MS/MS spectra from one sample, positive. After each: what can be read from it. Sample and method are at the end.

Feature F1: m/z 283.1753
strong (>30%): 89.0598 133.0860
medium (5-30%): 111.0442 177.1129 265.0829 265.1194 266.1045
weak (<5%): 87.0442 184.1442 195.1224 220.0967 221.0928 237.0876 237.1243 238.1091 239.1488 247.1082 265.1587
Result: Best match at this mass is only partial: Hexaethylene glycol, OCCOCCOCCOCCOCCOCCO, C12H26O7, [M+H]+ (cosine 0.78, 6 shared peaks). Ranked ion formulas (unconfirmed): C12H27O7+, score 0.51. Top candidate: [M+H]+ of C12H26O7. Assuming C12H27O7+: main product ions: 177.1129 C8H17O4+, 111.0442 C6H7O2+, 89.0598 C4H9O2+. RT = 0.9 min

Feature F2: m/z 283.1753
strong (>30%): 89.0599 [C4H9O2+ (piece *CCOCCO)] 133.0860 283.1714
medium (5-30%): 111.0442 [C6H7O2+] 177.1129 [C8H17O4+ (piece *CCOCCOCCOCCO)] 265.1199 266.1050
weak (<5%): 87.0441 220.0975 221.0930 237.1236 239.1522 247.1098 248.0928 265.0841
Result: Likely Hexaethylene glycol, OCCOCCOCCOCCOCCOCCO (C12H26O7, [M+H]+). Estimated probability 0.82. RT = 1.0 min.
Structure candidates for C12H26O7 [M+H]+, most likely first: Hexaethylene glycol, OCCOCCOCCOCCOCCOCCO (0.82) | none of these (0.18)

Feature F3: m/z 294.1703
strong (>30%): 294.1703 [precursor]
medium (5-30%): 221.1173 [C13H17O3+ loss of C3H7NO]
weak (<5%): 83.0494 [C5H7O+] 85.0285 [C4H5O2+] 110.0601 [C6H8NO+] 111.0442 [C6H7O2+] 124.0760 [C7H10NO+] 126.0552 [C6H8NO2+] 128.0709 [C6H10NO2+] 129.0546 [C6H9O3+] 138.0549 [C7H8NO2+] 161.0964 [C11H13O+] 170.0813 [C8H12NO3+] 203.1066 [C13H15O2+ loss of C3H9NO2] 231.0985 258.0971 276.1459 277.1192
Result: Ion formula probably C16H24NO4+. Estimated probability 0.76. RT = 0.8 min

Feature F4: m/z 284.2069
strong (>30%): 89.0598 [C4H9O2+] 133.0860 239.1493 [C10H23O6+ loss of C2H7N]
medium (5-30%): 87.0441 [C4H7O2+] 90.0631 97.0285 [C5H5O2+] 99.0443 [C5H7O2+] 113.0234 [C5H5O3+] 127.0391 [C6H7O3+] 139.0391 152.0571 177.1126 199.0602 224.1281 231.0861 266.1034 266.1375 267.0998
Result: Ion formula probably C12H30NO6+. Estimated probability 0.58. RT = 1.0 min.
Structure candidates for C12H26O6 [M+NH4]+, most likely first: 3,6,9,12,15-Pentaoxaheptadecan-1-ol, CCOCCOCCOCCOCCOCCO (0.25) | none of these (0.75)

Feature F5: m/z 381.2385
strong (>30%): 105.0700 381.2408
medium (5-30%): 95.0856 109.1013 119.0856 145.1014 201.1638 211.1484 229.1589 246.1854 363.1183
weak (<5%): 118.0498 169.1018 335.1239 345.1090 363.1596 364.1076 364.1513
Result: Ranked ion formulas (unconfirmed): C20H33N2O5+, score 0.39. By mass alone: 169.1018 C13H13+, 145.1014 C11H13+, 119.0856 C9H11+, 118.0498 C4H8NO3+, 109.1013 C8H13+, 105.0700 C8H9+, 95.0856 C7H11+. RT = 1.0 min

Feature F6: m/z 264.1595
strong (>30%): 264.1599 [precursor]
weak (<5%): 83.0494 [C5H7O+] 84.0446 [C4H6NO+] 110.0602 [C6H8NO+] 111.0442 [C6H7O2+] 125.0599 [C7H9O2+] 126.0552 [C6H8NO2+] 128.0708 [C6H10NO2+] 138.0550 [C7H8NO2+] 144.0655 [C6H10NO3+] 168.0653 [C8H10NO3+ loss of C7H12] 204.1027 [C12H14NO2+ loss of C3H8O] 218.1172 [C13H16NO2+ loss of C2H6O] 220.1321 228.1237 246.0758 246.1138 246.1501 [C15H20NO2+ loss of H2O]
Result: Ion formula probably C15H22NO3+. Estimated probability 0.84. RT = 0.8 min

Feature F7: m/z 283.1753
strong (>30%): 89.0598 133.0860
medium (5-30%): 97.0284 111.0440 177.1125 195.1236 237.1248 238.1073 248.0927 251.0260 265.0831 265.1185 266.1039
weak (<5%): 91.0539 136.0753 153.9756 191.0703 219.1173
Result: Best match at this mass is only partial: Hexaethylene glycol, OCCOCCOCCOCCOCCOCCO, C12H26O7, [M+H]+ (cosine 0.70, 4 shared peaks). Ranked ion formulas (unconfirmed): C12H27O7+, score 0.54. Top candidate: [M+H]+ of C12H26O7. Assuming C12H27O7+: fragment formulas: 195.1236 C8H19O5+, 177.1125 C8H17O4+, 111.0440 C6H7O2+, 97.0284 C5H5O2+, 89.0598 C4H9O2+. RT = 0.8 min

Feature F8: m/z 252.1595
strong (>30%): 252.1598 [precursor]
medium (5-30%): 234.1123
weak (<5%): 83.0495 [C5H7O+] 97.0284 [C5H5O2+] 127.0392 [C6H7O3+] 178.0861 [C10H12NO2+ loss of C4H10O] 180.1023 [C10H14NO2+ loss of C4H8O] 190.0871 [C11H12NO2+ loss of C3H10O] 192.1013 [C11H14NO2+ loss of C3H8O] 192.1384 [C12H18NO+ loss of C2H4O2] 193.0970 199.0597 206.0812 206.1172 [C12H16NO2+ loss of C2H6O] 208.1691 [C13H22NO+ loss of CO2] 216.1027 234.0763 234.1490 [C14H20NO2+ loss of H2O]
Result: Ion formula probably C14H22NO3+. A better scan would help confirm this. Estimated probability 0.82. RT = 1.0 min

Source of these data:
Source given for the study: Ocean Environmental Samples
Instrument: Q Exactive
Method: Q Exactive LC-MS
Data set: 220420 PlumesBlooms EnvMetabOrbi
Keywords: Ocean
MassIVE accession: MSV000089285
